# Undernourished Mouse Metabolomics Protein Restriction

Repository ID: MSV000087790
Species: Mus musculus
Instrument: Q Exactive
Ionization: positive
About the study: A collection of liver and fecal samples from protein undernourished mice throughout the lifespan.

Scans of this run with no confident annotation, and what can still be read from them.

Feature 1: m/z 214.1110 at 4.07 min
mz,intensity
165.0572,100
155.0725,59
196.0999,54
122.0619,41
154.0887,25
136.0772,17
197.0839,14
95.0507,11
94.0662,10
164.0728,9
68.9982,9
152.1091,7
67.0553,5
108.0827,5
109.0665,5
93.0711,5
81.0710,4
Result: Precursor loses NH3 to 197.0839, H2O to 196.0999, C2H4O2 to 154.0887. No confident formula. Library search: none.

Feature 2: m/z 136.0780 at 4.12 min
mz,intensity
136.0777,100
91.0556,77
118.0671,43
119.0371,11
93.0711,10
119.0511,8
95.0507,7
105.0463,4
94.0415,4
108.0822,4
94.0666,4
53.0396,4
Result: Precursor loses NH3 to 119.0511, H2O to 118.0671, HNCO to 93.0711, CH3NO to 91.0556. No confident formula. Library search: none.

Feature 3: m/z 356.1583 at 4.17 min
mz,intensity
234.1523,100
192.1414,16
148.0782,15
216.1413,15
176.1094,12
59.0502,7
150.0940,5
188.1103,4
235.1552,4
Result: Composition C17H23N3NaO4+; not identified further. Another ion of the same compound would help confirm this. Much of the strong signal is not assigned to this ion.

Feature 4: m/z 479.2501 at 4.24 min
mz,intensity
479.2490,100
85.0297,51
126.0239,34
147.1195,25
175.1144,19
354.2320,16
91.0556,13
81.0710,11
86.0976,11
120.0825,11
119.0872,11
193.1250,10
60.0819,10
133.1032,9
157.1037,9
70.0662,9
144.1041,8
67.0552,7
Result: Best ion formula, uncertain: C23H35N4O7+. The call may need more than this one scan.

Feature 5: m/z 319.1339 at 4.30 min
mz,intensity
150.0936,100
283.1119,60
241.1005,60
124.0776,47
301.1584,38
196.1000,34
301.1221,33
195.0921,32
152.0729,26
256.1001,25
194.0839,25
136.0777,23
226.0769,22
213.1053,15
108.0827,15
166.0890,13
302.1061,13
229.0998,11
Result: Precursor loses NH3 to 302.1061, H2O to 301.1221, 2 H2O to 283.1119. No confident formula. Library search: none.

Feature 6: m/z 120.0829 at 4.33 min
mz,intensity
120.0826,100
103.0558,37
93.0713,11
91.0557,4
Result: Precursor loses NH3 to 103.0558, HCN to 93.0713. No confident formula. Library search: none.

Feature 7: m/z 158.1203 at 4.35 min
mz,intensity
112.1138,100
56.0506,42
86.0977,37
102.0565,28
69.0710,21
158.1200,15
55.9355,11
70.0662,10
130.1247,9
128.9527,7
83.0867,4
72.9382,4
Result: Precursor loses CH2O2 to 112.1138, C4H8 to 102.0565. No confident formula. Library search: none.

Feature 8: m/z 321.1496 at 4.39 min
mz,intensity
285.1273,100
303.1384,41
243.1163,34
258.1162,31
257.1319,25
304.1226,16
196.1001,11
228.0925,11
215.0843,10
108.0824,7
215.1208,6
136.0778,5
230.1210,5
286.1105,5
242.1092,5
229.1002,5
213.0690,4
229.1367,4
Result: Precursor loses H2O to 303.1384, 2 H2O to 285.1273. Candidate ion formulas, none certain: C21H21O3+ 0.74. Under C21H21O3+: main product ions: 303.1384 C21H19O2+, 285.1273 C21H17O+, 257.1319 C20H17+, 243.1163 C19H15+, 229.1002 C18H13+. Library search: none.

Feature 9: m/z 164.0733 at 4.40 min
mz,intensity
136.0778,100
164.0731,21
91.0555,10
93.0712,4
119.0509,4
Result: Best ion formula, uncertain: C6H14NO2S+. Another ion of the same compound would help confirm this.

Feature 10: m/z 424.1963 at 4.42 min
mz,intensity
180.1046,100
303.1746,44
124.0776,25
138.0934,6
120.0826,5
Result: Best ion formula, uncertain: C21H30NO8+. A better scan would help confirm this. Much of the strong signal is not assigned to this ion.

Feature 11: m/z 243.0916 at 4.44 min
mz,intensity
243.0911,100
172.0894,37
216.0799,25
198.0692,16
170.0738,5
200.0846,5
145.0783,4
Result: Precursor loses HCN to 216.0799, HNCO to 200.0846, CH3NO to 198.0692. No confident formula. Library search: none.

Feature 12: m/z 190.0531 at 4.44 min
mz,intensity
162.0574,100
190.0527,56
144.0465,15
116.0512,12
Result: Best ion formula, uncertain: C7H12NO3S+. The call may need more than this one scan.
Ranked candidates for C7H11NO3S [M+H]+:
CC(NC1CCSC1=O)C(=O)O, p=0.08
CC1(C)SCC(C(=O)O)N1C=O, p=0.07
3-[formyl(methyl)amino]thiolane-3-carboxylic acid, CN(C=O)C1(C(=O)O)CCSC1, p=0.04
3-formyl-5,5-dimethyl-1,3-thiazolidine-4-carboxylic acid, CC1(C)SCN(C=O)C1C(=O)O, p=0.03
6,6-dimethyl-5-oxothiomorpholine-3-carboxylic acid, CC1(C)SCC(C(=O)O)NC1=O, p=0.03
not listed, p=0.75
Fragment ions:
190.0527 = C7H12NO3S+ precursor
162.0574 = C6H12NO2S+ (loss of CO)

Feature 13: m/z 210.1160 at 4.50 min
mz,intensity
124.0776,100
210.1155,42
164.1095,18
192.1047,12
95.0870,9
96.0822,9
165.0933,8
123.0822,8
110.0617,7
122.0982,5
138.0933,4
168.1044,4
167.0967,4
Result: Precursor loses H2O to 192.1047, CH2O2 to 164.1095. No confident formula. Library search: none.

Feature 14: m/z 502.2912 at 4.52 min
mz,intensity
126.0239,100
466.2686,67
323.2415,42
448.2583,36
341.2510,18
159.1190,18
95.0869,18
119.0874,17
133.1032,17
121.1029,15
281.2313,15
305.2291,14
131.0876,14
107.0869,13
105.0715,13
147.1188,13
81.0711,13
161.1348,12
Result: Best ion formula, uncertain: C27H40N3O6+. Much of the strong signal is not assigned to this ion.

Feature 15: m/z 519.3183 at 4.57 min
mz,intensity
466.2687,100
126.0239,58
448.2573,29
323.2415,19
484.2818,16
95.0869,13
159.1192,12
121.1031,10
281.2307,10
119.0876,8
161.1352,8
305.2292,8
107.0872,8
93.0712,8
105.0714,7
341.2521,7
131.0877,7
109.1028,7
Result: Likely formula C27H42N4O6 ([M+H]+, ion C27H43N4O6+). Likely class: Polypeptides. A better scan would help confirm this.
Fragment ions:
484.2818 = C27H38N3O5+ (loss of H2O + NH3)
466.2687 = C27H36N3O4+ (loss of 2 H2O + NH3)
448.2573 = C24H36N2O6+•
